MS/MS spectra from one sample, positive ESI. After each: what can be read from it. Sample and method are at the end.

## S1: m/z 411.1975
190.0864:100[C11H12NO2+] 351.1699:89[C21H23N2O3+ loss of C2H4O2] 164.0729:14 352.1739:13 191.0891:11 118.0639:11[C8H8N+] 132.0793:9[C9H10N+] 123.1169:9[C9H15+] 144.0788:7 235.1103:7 91.0553:6[C7H7+] 353.1880:6[C21H25N2O3+ loss of C2H2O2] 307.1002:6 117.0711:6[C9H9+] 131.0760:5 286.1401:5 339.2187:5 126.0828:5 137.0539:4[C3H9N2O4+] 280.2018:4 262.0620:4 130.0653:4[C9H8N+]
Interpretation: Ion C23H27N2O5+, likely [M+H]+ of C23H26N2O5; structure open. Class: Carboxylic acids and derivatives. RT = 2.9 min.
Chance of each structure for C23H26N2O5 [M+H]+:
  COC(=O)C(CCc1ccccc1)NC1CCc2ccccc2N(CC(=O)O)C1=O (in silico) 0.19
  Quinaprilat, CC(NC(CCc1ccccc1)C(=O)O)C(=O)N1Cc2ccccc2CC1C(=O)O 0.08
  other 0.73

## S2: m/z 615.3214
492.2478:100 202.0831:72 190.0843:45 327.1680:43 315.1687:43 367.1644:33 508.2140:23 470.2643:23 595.3445:23 148.0725:22 493.2502:21 401.1368:17 345.1806:14 615.3157:13[precursor] 383.1251:11 281.1613:11 366.1579:9[C22H21N3NaO+] 471.2686:9 596.3503:9 448.2563:9 203.0892:8 316.1733:8
Interpretation: Ion C33H44N4NaO6+, likely [M+Na]+ of C33H44N4O6; structure open. Class: Tetrapyrroles and derivatives. RT = 3.0 min.
Chance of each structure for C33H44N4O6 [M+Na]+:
  Urobilinogen, CCC1=C(C)C(Cc2[nH]c(Cc3[nH]c(CC4NC(=O)C(C)=C4CC)c(C)c3CCC(=O)O)c(CCC(=O)O)c2C)NC1=O 0.48
  CCC1=C(C)C(Cc2[nH]c(Cc3[nH]c(CC4NC(=O)C(CC)=C4C)c(C)c3CCC(=O)O)c(CCC(=O)O)c2C)NC1=O 0.05
  other 0.47

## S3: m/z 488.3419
428.3162:100[C27H42NO3+ loss of C2H4O2] 271.2063:98[C19H27O+] 472.3424:58 381.2734:21 488.3388:20[precursor] 272.2067:20 410.3068:18[C27H40NO2+ loss of C2H6O3] 121.0657:17[C8H9O+] 253.1948:17[C19H25+] 178.1279:14 170.0811:14[C8H12NO3+] 429.3202:13 399.2873:12[C26H39O3+ loss of C3H7NO2] 156.1048:12 473.3452:12 159.1173:12[C12H15+] 470.3228:11[C29H44NO4+ loss of H2O] 273.2240:11[C19H29O+] 263.0815:11 165.0906:11[C10H13O2+] 161.1331:9[C12H17+] 147.0740:9
Interpretation: Tentative composition C29H46NO5+. RT = 3.6 min

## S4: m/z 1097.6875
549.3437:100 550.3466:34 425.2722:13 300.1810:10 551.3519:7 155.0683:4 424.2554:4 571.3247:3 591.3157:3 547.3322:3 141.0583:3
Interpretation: Tentative composition C64H89N8O8+. Another ion of the same compound would help confirm this. Much of the strong signal is not assigned to this ion. RT = 3.7 min

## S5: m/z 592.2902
512.3373:100[C29H47NNaO5+ loss of SO3] 466.2353:66 513.3442:39 299.1389:23 470.2622:21 452.3153:21 421.2291:20 345.1761:19 430.3361:18[C27H44NO3+] 420.2307:18 180.1012:15 464.2186:13 453.2997:13 343.1668:13 468.2489:10 255.2147:9[C16H31S+] 592.2975:9[precursor] 130.0640:8 179.0711:8[C10H11O3+] 166.0808:8 392.1899:8 407.2274:8
Interpretation: Ion C29H47NNaO8S+, likely [M+Na]+ of C29H47NO8S; structure open. Class: Steroids and steroid derivatives. Another ion of the same compound would help confirm this. RT = 3.9 min

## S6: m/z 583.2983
565.2798:100[C34H37N4O4+ loss of H2O] 523.2689:86[C32H35N4O3+ loss of C2H4O2] 566.2819:42 521.2947:35[C33H37N4O2+ loss of CH2O3] 524.2755:34 522.2874:20 567.2915:9 525.2767:7 537.2825:7[C33H37N4O3+ loss of CH2O2] 558.0198:6 539.2899:6 374.2225:5[C24H28N3O+] 259.1418:5 402.1150:5 239.1537:5[C16H19N2+] 523.1650:5 126.0893:5 451.2857:5 386.2286:5[C23H32NO4+] 463.1289:5 199.1158:4 581.3250:4
Interpretation: Tentative composition C34H39N4O5+. This scan alone may not settle the call. RT = 4.4 min

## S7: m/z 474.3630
273.2208:100[C19H29O+] 414.3362:95[C27H44NO2+ loss of C2H4O2] 415.3401:27 385.3100:26[C26H41O2+ loss of C3H7NO2] 255.2109:26[C19H27+] 474.3572:26[precursor] 161.1319:25[C12H17+] 274.2246:18 149.0948:17[C10H13O+] 396.3256:14[C27H42NO+ loss of C2H6O3] 456.3466:11[C29H46NO3+ loss of H2O] 163.1109:10[C11H15O+] 386.3127:7 256.2139:6 397.3199:6 131.0844:6[C10H11+] 147.1168:5[C11H15+] 162.1307:5 416.3417:4 457.3497:4 140.1071:4 121.0993:3
Interpretation: Tentative composition C29H48NO4+. This scan alone may not settle the call. RT = 4.4 min

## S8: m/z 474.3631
414.3354:100[C27H44NO2+ loss of C2H4O2] 273.2216:97[C19H29O+] 255.2109:39[C19H27+] 474.3600:33[precursor] 415.3439:29 385.3068:27[C26H41O2+ loss of C3H7NO2] 149.0938:25 274.2245:18 396.3237:17[C27H42NO+ loss of C2H6O3] 161.1310:15[C12H17+] 456.3461:14[C29H46NO3+ loss of H2O] 271.2032:14[C19H27O+] 163.1108:11[C11H15O+] 256.2126:10 147.1168:9[C11H15+] 386.3185:8 413.3217:8 121.1012:8[C9H13+] 107.0847:7[C8H11+] 145.0975:6 173.1343:6[C13H17+] 412.3304:6
Interpretation: Tentative composition C29H48NO4+. Class: Steroids and steroid derivatives. This scan alone may not settle the call. RT = 4.9 min

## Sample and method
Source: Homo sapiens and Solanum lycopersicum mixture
Acquired on: maXis
Study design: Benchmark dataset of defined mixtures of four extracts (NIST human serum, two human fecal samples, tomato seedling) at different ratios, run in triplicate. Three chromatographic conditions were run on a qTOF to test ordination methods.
This injection: serum percent: 0; material: mixture of human serum (NIST SRM 1950), human fecal extracts and tomato seedling extract; extract: 70/30 methanol/water, SPE Oasis HLB
Study: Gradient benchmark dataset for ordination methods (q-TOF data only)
